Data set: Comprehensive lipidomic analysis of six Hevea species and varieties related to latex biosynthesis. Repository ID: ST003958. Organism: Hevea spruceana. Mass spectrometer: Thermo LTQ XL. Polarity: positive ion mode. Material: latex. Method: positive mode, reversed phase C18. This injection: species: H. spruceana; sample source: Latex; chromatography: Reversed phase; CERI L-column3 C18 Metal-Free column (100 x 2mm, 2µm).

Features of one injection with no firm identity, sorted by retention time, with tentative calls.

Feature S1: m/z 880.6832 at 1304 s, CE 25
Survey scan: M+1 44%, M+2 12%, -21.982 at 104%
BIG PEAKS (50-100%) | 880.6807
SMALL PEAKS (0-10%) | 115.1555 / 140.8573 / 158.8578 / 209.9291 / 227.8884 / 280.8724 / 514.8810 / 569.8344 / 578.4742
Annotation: Ion formula C49H95NNaO10+; adduct and structure open. Another ion of the same compound would help confirm this.

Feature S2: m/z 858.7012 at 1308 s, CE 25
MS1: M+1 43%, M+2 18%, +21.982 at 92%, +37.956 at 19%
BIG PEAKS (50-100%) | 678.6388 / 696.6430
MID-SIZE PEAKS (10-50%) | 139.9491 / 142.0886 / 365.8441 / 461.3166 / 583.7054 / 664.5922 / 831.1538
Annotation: Ion formula probably C49H96NO10+.

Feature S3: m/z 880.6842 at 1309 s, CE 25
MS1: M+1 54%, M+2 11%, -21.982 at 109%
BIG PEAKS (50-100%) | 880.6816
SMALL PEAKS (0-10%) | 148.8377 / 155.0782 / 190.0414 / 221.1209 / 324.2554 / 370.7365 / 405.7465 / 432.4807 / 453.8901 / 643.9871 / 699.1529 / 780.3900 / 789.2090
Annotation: Ion formula probably C49H95NNaO10+. Another ion of the same compound would help confirm this.

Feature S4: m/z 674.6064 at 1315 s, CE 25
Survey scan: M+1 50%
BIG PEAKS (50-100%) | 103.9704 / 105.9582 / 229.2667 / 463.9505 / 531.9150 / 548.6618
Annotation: Likely inorganic or metal-containing ion. Estimated probability 0.65.

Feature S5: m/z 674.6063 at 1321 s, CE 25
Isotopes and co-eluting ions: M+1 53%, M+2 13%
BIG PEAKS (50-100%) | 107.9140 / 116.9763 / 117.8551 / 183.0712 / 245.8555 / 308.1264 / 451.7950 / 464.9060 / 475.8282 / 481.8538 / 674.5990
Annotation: Likely inorganic or metal-containing ion. Estimated probability 0.65.

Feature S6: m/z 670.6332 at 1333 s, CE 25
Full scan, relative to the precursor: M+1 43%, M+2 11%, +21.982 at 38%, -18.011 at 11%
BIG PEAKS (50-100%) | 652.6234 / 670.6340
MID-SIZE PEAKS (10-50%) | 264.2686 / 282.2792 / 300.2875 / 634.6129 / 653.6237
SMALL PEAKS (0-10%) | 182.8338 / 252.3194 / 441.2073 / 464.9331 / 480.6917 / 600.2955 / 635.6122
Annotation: Ion formula C41H84NO5+; adduct and structure open. This scan alone may not settle the call.

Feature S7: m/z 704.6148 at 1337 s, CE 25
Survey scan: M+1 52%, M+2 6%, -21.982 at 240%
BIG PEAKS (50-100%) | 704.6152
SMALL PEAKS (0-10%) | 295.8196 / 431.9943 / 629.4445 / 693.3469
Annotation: Ion formula C42H83NNaO5+; adduct and structure open. Another ion of the same compound would help confirm this.

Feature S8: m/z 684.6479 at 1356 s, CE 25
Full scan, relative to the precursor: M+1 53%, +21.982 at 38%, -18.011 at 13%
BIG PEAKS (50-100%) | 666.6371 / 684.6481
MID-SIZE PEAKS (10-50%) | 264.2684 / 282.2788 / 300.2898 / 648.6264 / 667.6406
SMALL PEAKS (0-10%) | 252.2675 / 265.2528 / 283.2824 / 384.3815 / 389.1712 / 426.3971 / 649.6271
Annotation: Tentatively the lipid Cer 42:0;O4 (C42H85NO5, [M+H]+). Estimated probability 0.55.
Peaks: 684.6481: C42H86NO5+ precursor; 666.6371: C42H84NO4+ loss of H2O; 648.6264: C42H82NO3+ loss of 2 H2O; 384.3815: C24H50NO2+

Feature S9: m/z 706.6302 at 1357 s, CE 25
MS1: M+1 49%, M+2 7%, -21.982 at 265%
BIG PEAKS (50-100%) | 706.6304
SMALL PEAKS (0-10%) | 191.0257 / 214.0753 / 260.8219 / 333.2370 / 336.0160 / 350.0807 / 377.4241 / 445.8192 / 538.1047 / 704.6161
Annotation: Ion formula C42H85NNaO5+; adduct and structure open. Another ion of the same compound would help confirm this.

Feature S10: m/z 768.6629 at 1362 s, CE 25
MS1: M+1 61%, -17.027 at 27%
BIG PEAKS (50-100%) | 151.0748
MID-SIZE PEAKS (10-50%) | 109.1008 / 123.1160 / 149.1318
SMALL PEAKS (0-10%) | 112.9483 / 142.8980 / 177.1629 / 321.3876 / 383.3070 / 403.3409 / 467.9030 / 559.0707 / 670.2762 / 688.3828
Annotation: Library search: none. No formula scored well. Small ions: 151.0748 C9H11O2+, 149.1318 C11H17+, 123.1160 C9H15+, 109.1008 C8H13+.

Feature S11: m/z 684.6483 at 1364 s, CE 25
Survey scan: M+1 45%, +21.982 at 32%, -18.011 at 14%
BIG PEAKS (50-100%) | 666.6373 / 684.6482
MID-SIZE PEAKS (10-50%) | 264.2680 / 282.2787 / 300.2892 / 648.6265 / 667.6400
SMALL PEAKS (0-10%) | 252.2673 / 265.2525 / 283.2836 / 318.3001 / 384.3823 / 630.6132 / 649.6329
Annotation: Tentatively the lipid Cer 42:0;O4 (C42H85NO5, [M+H]+). Estimated probability 0.56.
Peaks: 684.6482: C42H86NO5+ precursor; 666.6373: C42H84NO4+ loss of H2O; 648.6265: C42H82NO3+ loss of 2 H2O; 384.3823: C24H50NO2+; 300.2892: C18H38NO2+; 282.2787: C18H36NO+; 264.2680: C18H34N+

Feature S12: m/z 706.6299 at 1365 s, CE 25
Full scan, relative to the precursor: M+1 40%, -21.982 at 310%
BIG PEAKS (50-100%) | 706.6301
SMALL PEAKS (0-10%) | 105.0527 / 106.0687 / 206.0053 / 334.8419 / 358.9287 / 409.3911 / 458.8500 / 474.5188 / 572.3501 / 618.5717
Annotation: Ion formula C42H85NNaO5+; adduct and structure open. Another ion of the same compound would help confirm this.

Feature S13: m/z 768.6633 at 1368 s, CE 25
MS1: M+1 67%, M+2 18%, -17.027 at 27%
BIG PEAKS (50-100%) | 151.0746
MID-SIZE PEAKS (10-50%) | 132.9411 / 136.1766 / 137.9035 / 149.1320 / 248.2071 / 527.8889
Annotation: Ion formula probably C53H86NO2+. Estimated probability 0.59.
Peaks: 151.0746: C9H11O2+; 149.1320: C11H17+
Ranked candidates for C53H82O2 [M+NH4]+: 0.39 plastoquinol-9, CC(C)=CCCC(C)=CCCC(C)=CCCC(C)=CCCC(C)=CCCC(C)=CCCC(C)=CCCC(C)=CCCC(C)=CCc1cc(O)c(C)c(C)c1O; 0.61 not listed

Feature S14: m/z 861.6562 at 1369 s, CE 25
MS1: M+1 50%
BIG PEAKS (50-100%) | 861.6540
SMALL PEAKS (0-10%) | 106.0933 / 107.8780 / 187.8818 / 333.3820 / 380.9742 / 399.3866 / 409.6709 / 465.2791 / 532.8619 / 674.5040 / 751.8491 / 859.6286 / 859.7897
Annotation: Ion formula C53H90NaO7+; adduct and structure open. Another ion of the same compound would help confirm this.

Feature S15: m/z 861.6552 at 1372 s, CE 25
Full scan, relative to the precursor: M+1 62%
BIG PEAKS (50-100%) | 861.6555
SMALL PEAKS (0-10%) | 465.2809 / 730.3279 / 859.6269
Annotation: Ion formula C53H90NaO7+; adduct and structure open. Another ion of the same compound would help confirm this.

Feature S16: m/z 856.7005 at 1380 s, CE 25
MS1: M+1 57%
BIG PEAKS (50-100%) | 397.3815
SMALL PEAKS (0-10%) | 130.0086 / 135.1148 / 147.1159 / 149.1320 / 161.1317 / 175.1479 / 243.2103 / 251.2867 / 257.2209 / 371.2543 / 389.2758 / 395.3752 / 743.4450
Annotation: Ion C53H94NO7+, likely [M+NH4]+ of C53H90O7; structure open. Estimated probability 0.97.
Peaks: 397.3815: C29H49+; 161.1317: C12H17+; 147.1159: C11H15+
Ranked candidates for C53H90O7 [M+NH4]+: 0.29 CCCCCC=CCC=CCCCCCCCC(=O)OCC1OC(OC2CCC3(C)C(=CCC4C3CCC3(C)C(C(C)CCC(CC)C(C)C)CCC43)C2)C(O)C(O)C1O; 0.07 CCCCCC=CCC=CCCCCCCCC(=O)OC1C(O)C(CO)OC(OC2CCC3(C)C(=CCC4C3CCC3(C)C(C(C)CCC(CC)C(C)C)CCC43)C2)C1O; 0.64 not listed

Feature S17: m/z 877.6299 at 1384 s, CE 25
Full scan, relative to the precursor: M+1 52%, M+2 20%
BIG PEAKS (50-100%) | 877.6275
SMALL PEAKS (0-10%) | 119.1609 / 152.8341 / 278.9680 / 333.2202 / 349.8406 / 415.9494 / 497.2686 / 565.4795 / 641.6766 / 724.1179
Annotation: Ion formula C53H90KO7+; adduct and structure open. Another ion of the same compound would help confirm this.

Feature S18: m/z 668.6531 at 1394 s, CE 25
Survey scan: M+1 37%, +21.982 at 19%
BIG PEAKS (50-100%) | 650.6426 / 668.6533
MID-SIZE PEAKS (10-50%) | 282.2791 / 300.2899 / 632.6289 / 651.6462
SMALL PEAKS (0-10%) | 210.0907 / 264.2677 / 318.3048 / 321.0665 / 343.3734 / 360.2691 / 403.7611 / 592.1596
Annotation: Probably Cer 42:0;O3, C42H85NO4, as [M+H]+. Estimated probability 0.73.
Peaks: 668.6533: C42H86NO4+ precursor; 650.6426: C42H84NO3+ loss of H2O; 632.6289: C42H82NO2+ loss of 2 H2O; 264.2677: C18H34N+

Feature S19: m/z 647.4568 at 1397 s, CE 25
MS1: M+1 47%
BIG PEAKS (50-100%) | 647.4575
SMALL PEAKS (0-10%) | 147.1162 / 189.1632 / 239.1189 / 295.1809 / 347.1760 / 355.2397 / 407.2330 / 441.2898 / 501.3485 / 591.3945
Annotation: Ion C42H64O3P+, likely [M+H]+ of C42H63O3P; structure open. Estimated probability 0.81.
Peaks: 647.4575: C42H64O3P+ precursor; 591.3945: C38H56O3P+ loss of C4H8; 355.2397: C27H31+; 347.1760: C20H28O3P+; 189.1632: C14H21+; 147.1162: C11H15+

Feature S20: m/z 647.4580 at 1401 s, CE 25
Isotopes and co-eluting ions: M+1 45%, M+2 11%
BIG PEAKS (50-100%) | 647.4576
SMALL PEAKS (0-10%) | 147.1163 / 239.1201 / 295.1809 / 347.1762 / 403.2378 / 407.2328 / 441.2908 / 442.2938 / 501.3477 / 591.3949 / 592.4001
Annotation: Ion C42H64O3P+, likely [M+H]+ of C42H63O3P; structure open. Likely class: Benzene and substituted derivatives. Estimated probability 0.83.
Peaks: 647.4576: C42H64O3P+ precursor; 591.3949: C38H56O3P+ loss of C4H8; 501.3477: C31H50O3P+; 403.2378: C24H36O3P+; 347.1762: C20H28O3P+; 147.1163: C11H15+

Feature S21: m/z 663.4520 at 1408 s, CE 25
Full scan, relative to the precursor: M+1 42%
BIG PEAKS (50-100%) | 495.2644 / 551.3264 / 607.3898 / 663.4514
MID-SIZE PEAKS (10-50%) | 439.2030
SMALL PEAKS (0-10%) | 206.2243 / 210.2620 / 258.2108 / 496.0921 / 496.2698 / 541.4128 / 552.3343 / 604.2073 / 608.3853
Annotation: [M+H]+ of C42H63O4P; best candidate, uncertain: Tris(2,4-di-tert-butylphenyl)phosphate, CC(C)(C)c1ccc(OP(=O)(Oc2ccc(C(C)(C)C)cc2C(C)(C)C)Oc2ccc(C(C)(C)C)cc2C(C)(C)C)c(C(C)(C)C)c1. Likely class: Organic phosphoric acids and derivatives. Estimated probability 0.58.
Peaks: 663.4514: C42H64O4P+ precursor; 607.3898: C38H56O4P+ loss of C4H8; 551.3264: C34H48O4P+; 495.2644: C30H40O4P+
Ranked candidates for C42H63O4P [M+H]+: 0.58 Tris(2,4-di-tert-butylphenyl)phosphate, CC(C)(C)c1ccc(OP(=O)(Oc2ccc(C(C)(C)C)cc2C(C)(C)C)Oc2ccc(C(C)(C)C)cc2C(C)(C)C)c(C(C)(C)C)c1; 0.42 not listed

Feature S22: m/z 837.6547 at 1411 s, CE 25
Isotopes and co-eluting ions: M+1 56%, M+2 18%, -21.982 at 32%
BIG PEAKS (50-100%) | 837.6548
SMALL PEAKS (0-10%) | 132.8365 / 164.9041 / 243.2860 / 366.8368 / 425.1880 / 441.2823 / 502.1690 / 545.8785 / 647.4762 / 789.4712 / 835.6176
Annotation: Ion formula probably C51H90NaO7+. Another ion of the same compound would help confirm this.

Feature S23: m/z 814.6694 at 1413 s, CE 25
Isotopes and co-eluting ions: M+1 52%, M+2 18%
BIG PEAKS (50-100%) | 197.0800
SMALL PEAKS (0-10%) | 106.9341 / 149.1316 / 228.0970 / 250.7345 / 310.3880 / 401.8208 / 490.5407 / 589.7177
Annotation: Ion formula probably C54H88NO4+. Estimated probability 0.61.
Peaks: 197.0800: C10H13O4+; 149.1316: C11H17+
Ranked candidates for C54H84O4 [M+NH4]+: 0.10 ubiquinol-9, COc1c(O)c(C)c(CC=C(C)CCC=C(C)CCC=C(C)CCC=C(C)CCC=C(C)CCC=C(C)CCC=C(C)CCC=C(C)CCC=C(C)C)c(O)c1OC; 0.90 not listed

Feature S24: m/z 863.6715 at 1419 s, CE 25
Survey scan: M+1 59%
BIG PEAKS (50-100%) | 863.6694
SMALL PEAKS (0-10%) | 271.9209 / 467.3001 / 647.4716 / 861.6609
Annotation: Ion formula C53H92NaO7+; adduct and structure open. Another ion of the same compound would help confirm this.

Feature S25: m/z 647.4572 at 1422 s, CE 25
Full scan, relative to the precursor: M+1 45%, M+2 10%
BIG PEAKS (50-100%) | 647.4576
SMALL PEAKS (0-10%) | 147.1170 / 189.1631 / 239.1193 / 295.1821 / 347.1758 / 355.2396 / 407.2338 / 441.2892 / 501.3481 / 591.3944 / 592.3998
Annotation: Ion C42H64O3P+, likely [M+H]+ of C42H63O3P; structure open. Likely class: Benzene and substituted derivatives. Estimated probability 0.82.
Peaks: 647.4576: C42H64O3P+ precursor; 591.3944: C38H56O3P+ loss of C4H8; 501.3481: C31H50O3P+; 355.2396: C27H31+; 347.1758: C20H28O3P+; 189.1631: C14H21+; 147.1170: C11H15+

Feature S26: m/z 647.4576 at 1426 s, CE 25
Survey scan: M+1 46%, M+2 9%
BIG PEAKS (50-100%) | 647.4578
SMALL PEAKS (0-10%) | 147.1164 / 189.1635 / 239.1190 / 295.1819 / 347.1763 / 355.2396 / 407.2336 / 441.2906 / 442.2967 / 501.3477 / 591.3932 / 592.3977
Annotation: Ion C42H64O3P+, likely [M+H]+ of C42H63O3P; structure open. Likely class: Benzene and substituted derivatives. Estimated probability 0.82.
Peaks: 647.4578: C42H64O3P+ precursor; 591.3932: C38H56O3P+ loss of C4H8; 501.3477: C31H50O3P+; 355.2396: C27H31+; 347.1763: C20H28O3P+; 189.1635: C14H21+; 147.1164: C11H15+

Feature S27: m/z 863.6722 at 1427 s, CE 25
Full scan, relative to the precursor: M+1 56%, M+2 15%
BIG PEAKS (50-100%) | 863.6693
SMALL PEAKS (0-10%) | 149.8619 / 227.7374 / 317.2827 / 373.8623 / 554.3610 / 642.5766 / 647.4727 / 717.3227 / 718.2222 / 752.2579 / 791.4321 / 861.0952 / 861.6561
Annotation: Ion formula C53H92NaO7+; adduct and structure open. Another ion of the same compound would help confirm this.

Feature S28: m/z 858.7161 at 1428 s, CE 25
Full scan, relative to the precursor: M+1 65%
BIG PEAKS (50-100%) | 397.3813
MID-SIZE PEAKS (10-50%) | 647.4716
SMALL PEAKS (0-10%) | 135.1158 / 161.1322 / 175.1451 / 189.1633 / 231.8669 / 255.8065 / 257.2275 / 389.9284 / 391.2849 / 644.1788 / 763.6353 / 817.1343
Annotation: [M+NH4]+ of C53H92O7; probably Sitoindoside II, CCCCCCCCC=CCCCCCCCC(=O)OCC1OC(OC2CCC3(C)C(=CCC4C3CCC3(C)C(C(C)CCC(CC)C(C)C)CCC43)C2)C(O)C(O)C1O or a near isomer. Likely class: Steroids and steroid derivatives. Estimated probability 0.76.
Peaks: 647.4716: C38H65NO7+•; 397.3813: C29H49+; 161.1322: C12H17+; 135.1158: C10H15+
Ranked candidates for C53H92O7 [M+NH4]+: 0.44 Sitoindoside II, CCCCCCCCC=CCCCCCCCC(=O)OCC1OC(OC2CCC3(C)C(=CCC4C3CCC3(C)C(C(C)CCC(CC)C(C)C)CCC43)C2)C(O)C(O)C1O; 0.06 CCCCCCCCCC=CCCCCCCCC(=O)OCC1OC(OC2CCC3(C)C(=CCC4C3CCC3(C)C(C(C)CCC(C)C(C)C)CCC43)C2)C(O)C(O)C1O; 0.50 not listed

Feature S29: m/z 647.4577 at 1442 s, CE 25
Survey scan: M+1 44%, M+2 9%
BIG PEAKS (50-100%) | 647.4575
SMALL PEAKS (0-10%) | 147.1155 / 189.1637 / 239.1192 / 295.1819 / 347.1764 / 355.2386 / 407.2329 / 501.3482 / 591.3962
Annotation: Ion C42H64O3P+, likely [M+H]+ of C42H63O3P; structure open. Estimated probability 0.79.
Peaks: 647.4575: C42H64O3P+ precursor; 501.3482: C31H50O3P+; 355.2386: C20H36O3P+; 347.1764: C20H28O3P+; 189.1637: C14H21+; 147.1155: C11H15+
